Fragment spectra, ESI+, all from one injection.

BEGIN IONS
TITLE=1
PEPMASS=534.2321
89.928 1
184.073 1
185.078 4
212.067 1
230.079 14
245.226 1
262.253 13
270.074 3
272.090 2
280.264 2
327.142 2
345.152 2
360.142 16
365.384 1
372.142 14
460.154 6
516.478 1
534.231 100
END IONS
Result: Ranked ion formulas (unconfirmed): C25H37NNaO10+ 0.09. RT 6.8 min.

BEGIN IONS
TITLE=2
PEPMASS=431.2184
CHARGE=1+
136.076 3
148.040 3
166.086 8 C9H12NO2+
172.039 2
190.050 26 C10H8NO3+
204.066 14 C11H10NO3+
246.113 100 C14H16NO3+ (C9H15NO3 lost)
273.124 2
301.118 18 C16H17N2O4+ (C7H14O2 lost)
399.191 26 C22H27N2O5+ (CH4O lost)
END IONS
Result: Ion C23H31N2O6+, likely [M+H]+ of C23H30N2O6; structure open. Estimated probability 0.90. RT 6.8 min.

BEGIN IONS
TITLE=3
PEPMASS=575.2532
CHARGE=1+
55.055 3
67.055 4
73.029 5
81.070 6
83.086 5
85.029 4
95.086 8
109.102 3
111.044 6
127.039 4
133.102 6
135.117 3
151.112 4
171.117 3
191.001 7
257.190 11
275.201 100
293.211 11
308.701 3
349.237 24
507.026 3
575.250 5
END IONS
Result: Small ions: 133.102 C10H13+, 111.044 C6H7O2+, 95.086 C7H11+, 81.070 C6H9+. Ranked ion formulas (unconfirmed): C27H43O11S+ 0.29. RT 6.8 min.

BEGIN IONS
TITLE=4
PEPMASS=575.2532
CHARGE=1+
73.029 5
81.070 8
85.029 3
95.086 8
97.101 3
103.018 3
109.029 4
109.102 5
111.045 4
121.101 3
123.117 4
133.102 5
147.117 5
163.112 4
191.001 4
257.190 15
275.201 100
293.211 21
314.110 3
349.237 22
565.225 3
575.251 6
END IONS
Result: Small ions: 147.117 C11H15+, 133.102 C10H13+, 95.086 C7H11+, 81.070 C6H9+. Ranked ion formulas (unconfirmed): C27H43O11S+ 0.39. RT 6.8 min.

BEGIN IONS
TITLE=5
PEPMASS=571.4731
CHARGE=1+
55.055 24 C4H7+
57.071 19 C4H9+
67.055 20 C5H7+
69.071 32 C5H9+
71.086 11 C5H11+
79.055 15 C6H7+
81.070 26 C6H9+
83.086 48 C6H11+
85.102 10 C6H13+
93.070 34 C7H9+
95.086 28 C7H11+
97.102 46 C7H13+
105.071 8 C8H9+
107.086 21 C8H11+
109.102 16 C8H13+
111.117 20 C8H15+
119.086 9 C9H11+
121.101 26 C9H13+
135.117 17 C10H15+
149.133 13 C11H17+
261.222 12 C18H29O+
571.472 100 C37H63O4+ precursor
END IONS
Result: Tentative composition C37H63O4+. RT 6.8 min.

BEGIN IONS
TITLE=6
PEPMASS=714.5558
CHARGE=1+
83.086 3
95.086 4 C7H11+
107.086 3
110.064 2
121.102 5 C9H13+
133.102 3
135.117 3
215.127 3
233.226 4 C17H29+
250.253 7 C17H32N+
262.253 100 C18H32N+
266.025 3
272.259 4 C16H34NO2+
280.264 8 C18H34NO+
313.275 5 C19H37O3+
504.476 3
516.478 22 C34H62NO2+ (C6H14O7 lost)
518.497 3
534.490 11 C34H64NO3+ (C6H12O6 lost)
534.857 3
573.487 22 C37H65O4+ (C3H11NO5 lost)
630.742 3
END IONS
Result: Tentatively the lipid HexCer 34:2;O3 (C40H75NO9, [M+H]+). Estimated probability 0.62. RT 6.8 min.

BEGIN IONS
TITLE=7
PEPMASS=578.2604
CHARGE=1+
62.061 24 C2H8NO+
119.086 2
199.038 5 C12H7O3+
217.051 5
225.054 4 C14H9O3+
239.071 6 C15H11O3+
253.086 2
291.139 5 C20H19O2+
301.122 9 C21H17O2+
309.148 3
319.133 24
337.144 100 C21H21O4+
355.154 33 C21H23O5+
380.186 4 C23H26NO4+ (C6H14O7 lost)
381.169 2
398.196 27 C23H28NO5+ (C6H12O6 lost)
416.207 22 C23H30NO6+ (C6H10O5 lost)
END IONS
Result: Tentative composition C29H40NO11+. Estimated probability 0.78. RT 6.8 min.

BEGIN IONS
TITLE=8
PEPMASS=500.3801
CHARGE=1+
57.034 11 C3H5O+
59.050 100 C3H7O+
99.081 4 C6H11O+
101.097 4
115.076 8 C6H11O2+
117.091 65 C6H13O2+
159.098 2
175.133 27 C9H19O3+
233.173 9
353.757 2
483.355 3
END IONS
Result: Likely PPG (8), CC(O)COC(C)COC(C)COC(C)COC(C)COC(C)COC(C)COC(C)CO (C24H50O9, [M+NH4]+). Class: Organooxygen compounds. Estimated probability 0.72. RT 6.8 min.
Chance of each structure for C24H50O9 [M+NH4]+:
PPG (8), CC(O)COC(C)COC(C)COC(C)COC(C)COC(C)COC(C)COC(C)CO, p=72%
CC(O)COC(C)COC(C)COC(C)COCC(C)OCC(C)OCC(C)OCC(C)O, p=6%
not listed, p=22%

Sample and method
Organism: Pachystachys lutea
Mass spectrometer: Orbitrap Fusion
Setting: botanical garden, adult live plants
Material: leaf
Data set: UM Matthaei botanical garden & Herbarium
Tags: Plant peptides
